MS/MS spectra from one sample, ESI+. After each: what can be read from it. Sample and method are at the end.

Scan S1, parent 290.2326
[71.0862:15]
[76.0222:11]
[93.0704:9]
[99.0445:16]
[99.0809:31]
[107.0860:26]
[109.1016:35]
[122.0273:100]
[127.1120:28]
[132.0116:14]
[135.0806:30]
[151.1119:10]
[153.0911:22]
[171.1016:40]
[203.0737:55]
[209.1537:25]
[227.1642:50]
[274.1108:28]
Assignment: Likely formula C15H28O4 ([M+NH4]+, ion C15H32NO4+). RT 2.8 min.

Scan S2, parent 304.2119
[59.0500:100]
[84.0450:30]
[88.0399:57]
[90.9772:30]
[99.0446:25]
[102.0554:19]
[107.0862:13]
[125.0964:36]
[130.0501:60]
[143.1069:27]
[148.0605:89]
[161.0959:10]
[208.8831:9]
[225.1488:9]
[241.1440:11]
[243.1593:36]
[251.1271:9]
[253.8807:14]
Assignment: Peaks explained: 125.0964 C8H13O+, 59.0500 C3H7O+. Tentative composition C15H30NO5+. RT 2.7 min.

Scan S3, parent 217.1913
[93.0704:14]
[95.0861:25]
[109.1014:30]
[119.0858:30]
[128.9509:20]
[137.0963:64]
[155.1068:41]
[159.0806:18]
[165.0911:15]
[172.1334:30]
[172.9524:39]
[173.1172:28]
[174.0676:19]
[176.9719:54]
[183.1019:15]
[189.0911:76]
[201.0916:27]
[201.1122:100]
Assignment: Neutral losses: C2H7N to 172.1334. Tentative composition C11H25N2O2+. Another ion of the same compound would help confirm this. Some main peaks are unassigned, so the spectrum may be mixed. RT 2.9 min.

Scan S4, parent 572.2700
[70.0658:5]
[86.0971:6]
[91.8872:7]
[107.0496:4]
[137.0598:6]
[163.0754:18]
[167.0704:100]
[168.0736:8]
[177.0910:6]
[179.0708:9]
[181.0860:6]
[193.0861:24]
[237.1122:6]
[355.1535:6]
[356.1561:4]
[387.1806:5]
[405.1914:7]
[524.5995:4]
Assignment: [M+NH4]+ of C27H38O12; a weak lead is Ssioriside, COc1cc(CC(CO)C(COC2OCC(O)C(O)C2O)Cc2cc(OC)c(O)c(OC)c2)cc(OC)c1O or something close to it. Class: Lignan glycosides. RT 2.9 min.
Candidates for C27H38O12 [M+NH4]+, with the chance of each: Ssioriside, COc1cc(CC(CO)C(COC2OCC(O)C(O)C2O)Cc2cc(OC)c(O)c(OC)c2)cc(OC)c1O 0.65; other 0.35

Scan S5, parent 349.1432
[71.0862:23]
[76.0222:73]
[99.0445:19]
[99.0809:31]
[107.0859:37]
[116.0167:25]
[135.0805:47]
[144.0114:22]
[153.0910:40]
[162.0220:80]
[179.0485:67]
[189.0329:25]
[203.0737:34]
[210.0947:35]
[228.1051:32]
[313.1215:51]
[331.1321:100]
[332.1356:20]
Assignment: Main product ions: 331.1321 C14H23N2O5S+, 162.0220 C5H8NO3S+, 76.0222 C2H6NS+. Likely formula C14H24N2O6S ([M+H]+, ion C14H25N2O6S+). RT 2.8 min.
Candidates for C14H24N2O6S [M+H]+, with the chance of each: CCCCCC(=O)C(CC(=O)O)SCC(N)C(=O)NCC(=O)O (in silico) 0.10; other 0.90

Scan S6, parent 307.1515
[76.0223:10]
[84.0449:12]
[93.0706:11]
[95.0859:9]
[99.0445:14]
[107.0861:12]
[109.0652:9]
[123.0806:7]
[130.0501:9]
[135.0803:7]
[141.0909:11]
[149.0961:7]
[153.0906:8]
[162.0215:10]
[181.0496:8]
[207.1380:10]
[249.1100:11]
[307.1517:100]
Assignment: Tentative composition C15H24NaO5+. A better scan would help confirm this. RT 2.8 min.

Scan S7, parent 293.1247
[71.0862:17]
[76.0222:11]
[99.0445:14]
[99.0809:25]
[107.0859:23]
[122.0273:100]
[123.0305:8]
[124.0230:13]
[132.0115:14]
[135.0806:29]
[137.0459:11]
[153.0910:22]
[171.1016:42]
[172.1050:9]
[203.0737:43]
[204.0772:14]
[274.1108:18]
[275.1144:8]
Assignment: Likely formula C12H21NO5S ([M+H]+, ion C12H22NO5S+). Class: Carboxylic acids and derivatives. What was isolated is the M+1 isotope of that ion. RT 2.8 min.

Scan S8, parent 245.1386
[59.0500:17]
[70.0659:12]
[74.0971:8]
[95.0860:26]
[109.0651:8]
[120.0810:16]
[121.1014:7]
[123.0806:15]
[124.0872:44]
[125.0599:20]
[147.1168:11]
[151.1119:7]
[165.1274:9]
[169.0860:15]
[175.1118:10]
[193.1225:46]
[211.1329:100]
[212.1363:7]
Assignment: Small ions: 125.0599 C7H9O2+, 124.0872 C6H10N3+, 95.0860 C7H11+. Formula: undetermined. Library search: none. RT 2.8 min.

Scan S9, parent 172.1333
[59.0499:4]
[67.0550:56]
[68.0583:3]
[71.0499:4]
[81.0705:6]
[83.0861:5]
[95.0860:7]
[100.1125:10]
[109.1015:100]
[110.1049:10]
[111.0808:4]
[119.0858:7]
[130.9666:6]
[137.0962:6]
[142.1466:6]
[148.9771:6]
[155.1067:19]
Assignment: Neutral losses: NH3 to 155.1067. Likely formula C9H14O2 ([M+NH4]+, ion C9H18NO2+). RT 2.7 min.

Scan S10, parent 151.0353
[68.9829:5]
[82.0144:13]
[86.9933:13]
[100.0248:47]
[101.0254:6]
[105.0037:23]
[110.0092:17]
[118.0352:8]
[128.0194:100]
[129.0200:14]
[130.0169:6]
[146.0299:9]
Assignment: Probably not a sample metabolite as such: magnesium adduct ion, MgC5H7N2O2+. RT 2.9 min.

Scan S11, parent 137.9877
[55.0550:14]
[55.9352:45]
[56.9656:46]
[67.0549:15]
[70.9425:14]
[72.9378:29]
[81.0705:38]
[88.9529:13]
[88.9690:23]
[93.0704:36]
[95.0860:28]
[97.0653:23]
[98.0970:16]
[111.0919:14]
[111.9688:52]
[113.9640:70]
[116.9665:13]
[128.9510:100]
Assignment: Reads as inorganic or metal-containing ion. RT 2.7 min.

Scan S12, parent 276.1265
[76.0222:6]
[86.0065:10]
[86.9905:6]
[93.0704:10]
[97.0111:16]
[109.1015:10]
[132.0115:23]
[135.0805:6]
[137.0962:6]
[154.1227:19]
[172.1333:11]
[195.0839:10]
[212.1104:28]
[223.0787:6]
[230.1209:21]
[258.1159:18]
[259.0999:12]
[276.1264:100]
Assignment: Neutral losses: NH3 to 259.0999, H2O to 258.1159, CH2O2 to 230.1209, CH2O2 + H2O to 212.1104. Fragment formulas: 230.1209 C11H20NO2S+, 212.1104 C11H18NOS+, 154.1227 C9H16NO+, 132.0115 C4H6NO2S+. [M+H]+ of C12H21NO4S; best candidate, uncertain: 2-(7-carboxyheptyl)-1,3-thiazolidine-4-carboxylic acid, O=C(O)CCCCCCCC1NC(C(=O)O)CS1. RT 2.7 min.
Candidates for C12H21NO4S [M+H]+, with the chance of each: 2-(7-carboxyheptyl)-1,3-thiazolidine-4-carboxylic acid, O=C(O)CCCCCCCC1NC(C(=O)O)CS1 0.68; other 0.32

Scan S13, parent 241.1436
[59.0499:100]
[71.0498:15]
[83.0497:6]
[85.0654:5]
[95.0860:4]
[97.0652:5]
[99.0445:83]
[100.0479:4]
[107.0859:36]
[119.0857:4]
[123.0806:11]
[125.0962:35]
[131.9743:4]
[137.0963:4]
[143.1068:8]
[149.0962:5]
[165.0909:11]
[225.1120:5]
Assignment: Likely formula C13H20O4 ([M+H]+, ion C13H21O4+). RT 2.7 min.
Candidates for C13H20O4 [M+H]+, with the chance of each: 6,6-dimethylundecane-2,5,7,10-tetrone, CC(=O)CCC(=O)C(C)(C)C(=O)CCC(C)=O (in silico) 0.13; tridecane-2,5,9,12-tetrone, CC(=O)CCC(=O)CCCC(=O)CCC(C)=O 0.08; CC12CCC3(OO1)C(C)(C)CCC(=O)C3(C)O2 0.03; other 0.76

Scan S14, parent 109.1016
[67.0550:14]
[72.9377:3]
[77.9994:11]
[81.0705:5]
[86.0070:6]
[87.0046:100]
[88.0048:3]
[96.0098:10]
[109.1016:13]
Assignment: Neutral losses: C3H6 to 67.0550. The ion is C8H13+. A better scan would help confirm this. Some main peaks are unassigned, so the spectrum may be mixed. RT 2.9 min.

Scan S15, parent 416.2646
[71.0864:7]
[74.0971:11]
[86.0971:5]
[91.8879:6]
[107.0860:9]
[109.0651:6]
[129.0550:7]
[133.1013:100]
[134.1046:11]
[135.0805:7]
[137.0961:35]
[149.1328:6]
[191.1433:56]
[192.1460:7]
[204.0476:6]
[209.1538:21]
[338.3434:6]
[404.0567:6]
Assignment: Tentative composition C21H38NO7+. RT 2.9 min.

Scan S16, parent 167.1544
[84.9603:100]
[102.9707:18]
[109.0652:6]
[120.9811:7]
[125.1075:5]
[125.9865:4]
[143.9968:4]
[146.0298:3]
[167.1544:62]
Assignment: Tentative composition C10H19N2+. The call may need more than this one scan. Some main peaks are unassigned, so the spectrum may be mixed. RT 2.9 min.

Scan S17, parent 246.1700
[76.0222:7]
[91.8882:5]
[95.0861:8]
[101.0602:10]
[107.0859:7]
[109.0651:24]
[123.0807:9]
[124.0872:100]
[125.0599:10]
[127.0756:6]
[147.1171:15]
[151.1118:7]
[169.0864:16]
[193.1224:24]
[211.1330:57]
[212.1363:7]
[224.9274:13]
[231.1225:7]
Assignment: Neutral losses: H2O + NH3 to 211.1330. Likely formula C12H20O4 ([M+NH4]+, ion C12H24NO4+). RT 2.8 min.

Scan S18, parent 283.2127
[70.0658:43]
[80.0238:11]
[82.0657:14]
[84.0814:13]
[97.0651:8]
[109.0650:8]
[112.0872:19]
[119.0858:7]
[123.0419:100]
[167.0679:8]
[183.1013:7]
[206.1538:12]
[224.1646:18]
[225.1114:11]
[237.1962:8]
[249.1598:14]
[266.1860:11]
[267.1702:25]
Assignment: Neutral losses: NH3 to 266.1860. Small ions: 112.0872 C5H10N3+, 84.0814 C5H10N+, 82.0657 C5H8N+. Formula: undetermined. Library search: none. RT 2.8 min.

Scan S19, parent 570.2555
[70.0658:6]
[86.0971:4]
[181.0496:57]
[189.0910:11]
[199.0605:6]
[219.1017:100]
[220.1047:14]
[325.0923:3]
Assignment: [M+NH4]+ of C27H36O12; a weak lead is 5'-Methoxyisolariciresinol 3alpha-O-beta-glucopyranoside, COc1cc2c(cc1O)C(c1cc(OC)c(O)c(OC)c1)C(COC1OC(CO)C(O)C(O)C1O)C(CO)C2 or something close to it. RT 2.7 min.
Candidates for C27H36O12 [M+NH4]+, with the chance of each: 5'-Methoxyisolariciresinol 3alpha-O-beta-glucopyranoside, COc1cc2c(cc1O)C(c1cc(OC)c(O)c(OC)c1)C(COC1OC(CO)C(O)C(O)C1O)C(CO)C2 0.17; Lyoniside, COc1cc(C2c3c(cc(OC)c(O)c3OC)CC(CO)C2COC2OCC(O)C(O)C2O)cc(OC)c1O 0.13; other 0.70

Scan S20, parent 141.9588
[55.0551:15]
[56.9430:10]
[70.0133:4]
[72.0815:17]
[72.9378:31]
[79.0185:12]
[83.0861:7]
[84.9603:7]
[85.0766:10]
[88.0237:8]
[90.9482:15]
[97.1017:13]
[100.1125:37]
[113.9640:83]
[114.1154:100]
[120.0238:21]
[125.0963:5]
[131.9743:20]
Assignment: Reads as inorganic or metal-containing ion. RT 2.7 min.

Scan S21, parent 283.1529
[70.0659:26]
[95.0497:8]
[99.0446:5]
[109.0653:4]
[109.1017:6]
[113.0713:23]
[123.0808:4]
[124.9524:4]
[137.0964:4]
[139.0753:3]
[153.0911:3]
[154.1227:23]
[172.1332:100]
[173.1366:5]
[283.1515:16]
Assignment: Small ions: 172.1332 C9H18NO2+, 154.1227 C9H16NO+, 113.0713 C5H9N2O+. Formula: undetermined. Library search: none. RT 2.7 min.

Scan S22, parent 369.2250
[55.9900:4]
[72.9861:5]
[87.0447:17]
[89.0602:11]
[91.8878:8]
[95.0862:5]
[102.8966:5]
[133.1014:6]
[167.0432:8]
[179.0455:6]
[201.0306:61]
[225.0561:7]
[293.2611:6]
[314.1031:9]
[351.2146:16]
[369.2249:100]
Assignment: Neutral losses: H2O to 351.2146. Tentative composition C18H34NaO6+. A better scan would help confirm this. RT 2.8 min.

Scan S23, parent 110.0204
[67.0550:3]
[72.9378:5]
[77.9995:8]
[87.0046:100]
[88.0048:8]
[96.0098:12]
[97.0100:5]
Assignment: Probably not a sample metabolite as such: magnesium adduct ion, MgC2H4N3O+. A better scan would help confirm this. RT 2.7 min.

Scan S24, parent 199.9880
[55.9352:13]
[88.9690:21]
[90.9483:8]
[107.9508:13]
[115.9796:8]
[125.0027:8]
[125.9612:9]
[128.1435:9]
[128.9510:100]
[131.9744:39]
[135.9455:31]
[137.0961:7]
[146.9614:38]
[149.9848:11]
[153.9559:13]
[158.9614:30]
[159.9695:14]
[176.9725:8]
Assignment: Reads as inorganic or metal-containing ion. RT 2.8 min.

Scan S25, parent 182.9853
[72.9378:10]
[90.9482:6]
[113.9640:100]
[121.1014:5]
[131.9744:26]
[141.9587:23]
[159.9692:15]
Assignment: Reads as inorganic or metal-containing ion. RT 2.9 min.

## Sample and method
Organism: Homo sapiens
Acquired on: Q Exactive
Study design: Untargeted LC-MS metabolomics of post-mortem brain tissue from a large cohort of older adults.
Sample: material: brain tissue
Project: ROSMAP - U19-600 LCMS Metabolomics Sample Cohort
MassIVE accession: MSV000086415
